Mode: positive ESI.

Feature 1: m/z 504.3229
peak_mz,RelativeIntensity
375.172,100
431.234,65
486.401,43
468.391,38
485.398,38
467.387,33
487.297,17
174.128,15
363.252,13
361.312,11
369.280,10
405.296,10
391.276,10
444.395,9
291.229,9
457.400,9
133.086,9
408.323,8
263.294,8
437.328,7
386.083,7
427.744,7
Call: Tentatively CC(C)(C)c1cc2c(c(C(C)(C)C)c1)OP(=O)(O)Oc1c(cc(C(C)(C)C)cc1C(C)(C)C)C2 (C29H43O4P, [M+NH4]+). Elutes at 6.3 min.

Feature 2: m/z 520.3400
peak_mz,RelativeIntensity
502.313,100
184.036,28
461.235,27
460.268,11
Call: Composition C26H51NO7P+; not identified further. This scan alone may not settle the call. Some main peaks are unassigned, so the spectrum may be mixed. Elutes at 7.2 min.

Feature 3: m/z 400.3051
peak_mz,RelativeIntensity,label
271.154,100,C14H23O5+
199.074,31,
165.091,28,C10H13O2+
133.086,26,
343.131,16,
121.064,15,C8H9O+
154.904,11,
200.075,11,
96.911,10,
297.299,10,
181.966,10,
130.125,9,
265.776,9,
217.191,9,
153.100,9,
Call: Ion formula probably C22H42NO5+. This scan alone may not settle the call. (p = 0.72). Elutes at 6.3 min.

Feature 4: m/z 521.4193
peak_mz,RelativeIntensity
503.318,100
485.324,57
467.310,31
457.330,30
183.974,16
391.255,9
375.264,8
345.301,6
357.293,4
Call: Ion formula probably C32H57O5+. This scan alone may not settle the call. Some main peaks are unassigned, so the spectrum may be mixed. Elutes at 6.5 min.

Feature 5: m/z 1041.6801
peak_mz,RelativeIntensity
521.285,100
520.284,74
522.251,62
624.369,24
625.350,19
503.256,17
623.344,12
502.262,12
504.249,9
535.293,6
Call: Ion formula probably C52H101N2O14P2+. What was isolated is the M+2 isotope of that ion. Elutes at 6.9 min.

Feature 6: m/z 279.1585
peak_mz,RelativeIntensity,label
149.023,100,C8H5O3+
Call: Tentatively Dibutyl phthalate, CCCCOC(=O)c1ccccc1C(=O)OCCCC or a related isomer (C16H22O4, [M+H]+). (p = 0.51). Elutes at 7.0 min.
Ranked candidates for C16H22O4 [M+H]+: Dibutyl phthalate, CCCCOC(=O)c1ccccc1C(=O)OCCCC: 0.51 | Diisobutyl phthalate, CC(C)COC(=O)c1ccccc1C(=O)OCC(C)C: 0.07 | MEHP, CCCCC(CC)COC(=O)c1ccccc1C(=O)O: 0.05 | something else: 0.37

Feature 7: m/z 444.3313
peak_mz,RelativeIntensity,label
315.180,100,C16H27O6+ (piece *c1ccc(OCCOCCOCCOCCOCCO)cc1)
133.086,52,
165.091,47,C10H13O2+
121.065,32,C8H9O+
277.216,29,
209.117,23,C12H17O3+
233.190,18,C16H25O+ (piece *CCOc1ccc(C(C)(C)CC(C)(C)C)cc1)
427.306,10,C24H43O6+
177.112,10,
227.128,7,C12H19O4+
271.154,6,C14H23O5+
147.081,6,C10H11O+
Call: [M+NH4]+ of C24H42O6, probably CC(C)(C)CC(C)(C)c1ccc(OCCOCCOCCOCCOCCO)cc1. Class: Benzene and substituted derivatives. (p = 0.71). Elutes at 6.1 min.
Ranked candidates for C24H42O6 [M+NH4]+: CC(C)(C)CC(C)(C)c1ccc(OCCOCCOCCOCCOCCO)cc1: 0.71 | CCCCCC(C)(C)c1ccc(OCCOCCOCCOCCOCCO)cc1: 0.04 | something else: 0.25

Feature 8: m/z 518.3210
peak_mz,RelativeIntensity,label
459.249,100,C21H41NaO7P+
146.982,99,C2H5NaO4P+
313.274,69,C19H37O3+
518.323,23,C24H50NNaO7P+ (precursor)
Call: A weak lead: LPC 16:0, C24H50NO7P, [M+Na]+. (p = 0.64). Elutes at 7.2 min.

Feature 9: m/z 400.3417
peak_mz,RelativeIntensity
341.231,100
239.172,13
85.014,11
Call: Composition C23H46NO4+; not identified further. This scan alone may not settle the call. Some main peaks are unassigned, so the spectrum may be mixed. Elutes at 7.2 min.

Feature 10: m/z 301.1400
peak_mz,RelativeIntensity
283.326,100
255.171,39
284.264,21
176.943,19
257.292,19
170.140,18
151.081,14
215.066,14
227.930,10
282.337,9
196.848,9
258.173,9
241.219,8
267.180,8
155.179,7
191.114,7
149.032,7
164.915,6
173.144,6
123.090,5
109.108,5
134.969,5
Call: Composition C16H22NaO4+; not identified further. Another ion of the same compound would help confirm this. Elutes at 7.4 min.

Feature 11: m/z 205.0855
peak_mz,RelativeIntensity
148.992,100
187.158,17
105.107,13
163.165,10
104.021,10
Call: Ion formula probably C12H13O3+. This scan alone may not settle the call. Some main peaks are unassigned, so the spectrum may be mixed. Elutes at 7.0 min.

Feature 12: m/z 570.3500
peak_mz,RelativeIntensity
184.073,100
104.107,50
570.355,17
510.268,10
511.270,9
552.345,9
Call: Small ions: 104.107 C5H14NO+. Tentative formulas, best first: C30H49N3NaO6+ (score 0.19, explains 72%). Elutes at 7.3 min.

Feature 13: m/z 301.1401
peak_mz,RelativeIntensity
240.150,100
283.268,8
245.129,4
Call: Composition C16H22NaO4+; not identified further. Another ion of the same compound would help confirm this. Elutes at 6.9 min.

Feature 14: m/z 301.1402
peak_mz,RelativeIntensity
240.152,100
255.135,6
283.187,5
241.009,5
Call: Composition C16H22NaO4+; not identified further. Another ion of the same compound would help confirm this. Some main peaks are unassigned, so the spectrum may be mixed. Elutes at 6.5 min.

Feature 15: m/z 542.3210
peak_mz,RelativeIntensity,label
483.248,100,C23H41NaO7P+
104.107,38,C5H14NO+
146.982,11,C2H5NaO4P+
542.325,8,C26H50NNaO7P+ (precursor)
337.274,5,C21H37O3+
Call: Ion C26H50NNaO7P+, likely [M+Na]+ of C26H50NO7P; structure open. Class: Glycerophospholipids. (p = 0.97). Elutes at 7.1 min.

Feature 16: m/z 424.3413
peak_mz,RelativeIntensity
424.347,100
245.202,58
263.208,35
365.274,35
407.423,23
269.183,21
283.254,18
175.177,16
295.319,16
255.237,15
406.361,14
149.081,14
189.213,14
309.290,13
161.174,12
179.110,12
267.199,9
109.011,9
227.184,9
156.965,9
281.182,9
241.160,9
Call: No confident match or formula. Elutes at 6.6 min.

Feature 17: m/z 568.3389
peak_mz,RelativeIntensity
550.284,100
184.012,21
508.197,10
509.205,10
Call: Composition C30H51NO7P+; not identified further. This scan alone may not settle the call. Some main peaks are unassigned, so the spectrum may be mixed. Elutes at 6.7 min.

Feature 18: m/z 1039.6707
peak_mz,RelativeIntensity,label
184.074,100,C5H15NO4P+
520.341,98,
104.107,57,C5H14NO+
502.330,17,
521.343,14,
Call: Ion formula probably C52H101N2O14P2+. Class: Glycerophospholipids. (p = 0.84). Elutes at 6.8 min.

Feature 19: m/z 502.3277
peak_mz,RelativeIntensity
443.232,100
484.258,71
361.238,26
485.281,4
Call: Ion formula probably C26H49NO6P+. This scan alone may not settle the call. Elutes at 6.9 min.

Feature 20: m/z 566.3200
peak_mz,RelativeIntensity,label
507.249,100,C25H41NaO7P+
146.982,46,C2H5NaO4P+
566.322,27,C28H50NNaO7P+ (precursor)
383.256,21,
361.274,13,C23H37O3+
Call: Probably LPC 20:4, C28H50NO7P, as [M+Na]+. (p = 0.82). Elutes at 6.6 min.

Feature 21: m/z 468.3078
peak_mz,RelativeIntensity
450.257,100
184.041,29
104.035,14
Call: Composition C22H47NO7P+; not identified further. This scan alone may not settle the call. Some main peaks are unassigned, so the spectrum may be mixed. Elutes at 6.2 min.

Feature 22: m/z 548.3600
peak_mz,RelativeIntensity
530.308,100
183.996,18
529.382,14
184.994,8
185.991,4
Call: Ion formula probably C28H53NO7P+. What was isolated is the M+2 isotope of that ion. Elutes at 7.3 min.

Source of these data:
Source: Homo sapiens
Instrument: LTQ Velos ETD
Material: blood plasma
Method: LC-MS/MS lipidomics, positive mode
Clinical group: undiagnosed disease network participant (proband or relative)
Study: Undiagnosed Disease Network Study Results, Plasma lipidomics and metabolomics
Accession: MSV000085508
